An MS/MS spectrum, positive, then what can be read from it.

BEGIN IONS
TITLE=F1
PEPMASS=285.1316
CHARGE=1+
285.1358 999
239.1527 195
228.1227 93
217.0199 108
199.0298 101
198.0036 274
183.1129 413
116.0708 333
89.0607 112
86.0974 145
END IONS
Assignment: By mass alone: 116.0708 C5H10NO2+. No confident formula. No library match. Retention time: 0.7 min.

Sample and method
Listed for the study as a whole: Homo sapiens, environmental samples
Acquired on: Orbitrap (Q-Exactive)
Preparation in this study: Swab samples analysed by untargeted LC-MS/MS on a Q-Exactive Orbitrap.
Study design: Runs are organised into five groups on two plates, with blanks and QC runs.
Material: swab
Accession: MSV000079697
